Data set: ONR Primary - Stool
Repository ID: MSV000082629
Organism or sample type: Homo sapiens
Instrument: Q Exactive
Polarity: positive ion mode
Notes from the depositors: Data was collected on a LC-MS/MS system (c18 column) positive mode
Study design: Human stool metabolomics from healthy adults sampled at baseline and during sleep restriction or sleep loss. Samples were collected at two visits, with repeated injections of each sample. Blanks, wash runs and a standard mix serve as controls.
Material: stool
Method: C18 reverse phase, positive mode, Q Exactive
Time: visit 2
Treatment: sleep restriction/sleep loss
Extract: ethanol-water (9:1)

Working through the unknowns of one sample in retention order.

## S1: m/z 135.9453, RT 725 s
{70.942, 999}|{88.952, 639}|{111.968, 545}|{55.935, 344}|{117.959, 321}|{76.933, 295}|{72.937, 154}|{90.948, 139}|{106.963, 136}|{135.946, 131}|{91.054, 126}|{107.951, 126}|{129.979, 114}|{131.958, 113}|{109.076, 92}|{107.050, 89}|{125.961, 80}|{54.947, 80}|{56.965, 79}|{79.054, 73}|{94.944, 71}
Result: Reads as inorganic or metal-containing ion.

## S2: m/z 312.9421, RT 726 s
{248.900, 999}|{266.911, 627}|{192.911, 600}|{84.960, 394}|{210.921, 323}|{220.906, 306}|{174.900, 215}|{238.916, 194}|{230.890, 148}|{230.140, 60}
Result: Reads as inorganic or metal-containing ion.

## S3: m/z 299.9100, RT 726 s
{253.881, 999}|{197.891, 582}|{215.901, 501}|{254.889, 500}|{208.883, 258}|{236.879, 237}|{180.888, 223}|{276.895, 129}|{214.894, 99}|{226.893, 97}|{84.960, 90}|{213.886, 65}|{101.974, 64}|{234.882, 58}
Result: Reads as inorganic or metal-containing ion.

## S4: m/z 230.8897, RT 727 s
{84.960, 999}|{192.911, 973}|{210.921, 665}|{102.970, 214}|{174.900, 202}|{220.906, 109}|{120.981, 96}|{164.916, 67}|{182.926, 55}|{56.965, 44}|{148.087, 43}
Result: Reads as inorganic or metal-containing ion.

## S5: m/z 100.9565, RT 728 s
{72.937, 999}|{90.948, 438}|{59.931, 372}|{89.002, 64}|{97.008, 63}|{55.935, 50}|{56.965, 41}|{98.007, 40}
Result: Reads as inorganic or metal-containing ion.

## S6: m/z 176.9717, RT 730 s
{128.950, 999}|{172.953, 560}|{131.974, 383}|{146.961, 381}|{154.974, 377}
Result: Reads as inorganic or metal-containing ion.

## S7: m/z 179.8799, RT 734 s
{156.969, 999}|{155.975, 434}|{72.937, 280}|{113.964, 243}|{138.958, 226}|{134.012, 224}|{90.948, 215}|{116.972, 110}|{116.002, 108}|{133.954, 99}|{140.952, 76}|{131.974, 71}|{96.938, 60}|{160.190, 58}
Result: Reads as inorganic or metal-containing ion.

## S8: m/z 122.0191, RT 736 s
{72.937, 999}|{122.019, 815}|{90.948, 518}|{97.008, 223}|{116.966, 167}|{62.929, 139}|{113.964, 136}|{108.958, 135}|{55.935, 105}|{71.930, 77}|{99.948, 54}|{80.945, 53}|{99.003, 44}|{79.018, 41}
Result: Reads as inorganic or metal-containing ion.

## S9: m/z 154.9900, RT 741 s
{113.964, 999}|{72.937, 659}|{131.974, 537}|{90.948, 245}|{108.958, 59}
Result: Reads as inorganic or metal-containing ion.

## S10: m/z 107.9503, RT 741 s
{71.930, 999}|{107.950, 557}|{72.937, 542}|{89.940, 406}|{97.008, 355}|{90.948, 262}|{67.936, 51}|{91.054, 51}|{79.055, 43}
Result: Reads as inorganic or metal-containing ion.

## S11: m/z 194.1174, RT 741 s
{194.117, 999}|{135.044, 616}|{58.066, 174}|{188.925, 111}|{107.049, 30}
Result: Tentatively (4-carboxyphenyl)methyl-trimethylazanium, C[N+](C)(C)Cc1ccc(C(=O)O)cc1 or a related isomer (C11H16NO2, [M]+).
Annotated peaks: 194.117 precursor | 135.044 C8H7O2+ loss of C3H9N | 107.049 C7H7O+ loss of C4H9NO | 58.066 C3H8N+
Chance of each structure for C11H16NO2 [M]+: 34% (4-carboxyphenyl)methyl-trimethylazanium, C[N+](C)(C)Cc1ccc(C(=O)O)cc1 | 6% (3-carboxyphenyl)methyl-trimethylazanium, C[N+](C)(C)Cc1cccc(C(=O)O)c1 | 60% none of these

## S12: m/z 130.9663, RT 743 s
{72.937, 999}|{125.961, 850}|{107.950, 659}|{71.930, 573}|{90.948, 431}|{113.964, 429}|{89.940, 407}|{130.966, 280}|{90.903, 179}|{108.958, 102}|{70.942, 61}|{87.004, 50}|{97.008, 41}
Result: Reads as inorganic or metal-containing ion.

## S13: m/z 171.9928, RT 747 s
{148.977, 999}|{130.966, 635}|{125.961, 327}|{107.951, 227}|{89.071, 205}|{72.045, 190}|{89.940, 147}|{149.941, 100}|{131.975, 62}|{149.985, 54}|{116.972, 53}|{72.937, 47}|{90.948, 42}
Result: Reads as inorganic or metal-containing ion.

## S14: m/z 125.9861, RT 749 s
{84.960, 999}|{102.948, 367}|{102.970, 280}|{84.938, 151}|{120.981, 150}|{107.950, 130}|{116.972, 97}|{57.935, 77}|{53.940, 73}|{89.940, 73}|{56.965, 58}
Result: Reads as inorganic or metal-containing ion.

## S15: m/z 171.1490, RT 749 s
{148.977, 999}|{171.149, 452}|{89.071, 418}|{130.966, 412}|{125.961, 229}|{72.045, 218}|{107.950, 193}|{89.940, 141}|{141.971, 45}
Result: Ion formula probably C9H19N2O+. Some main peaks are unassigned, so the spectrum may be mixed.
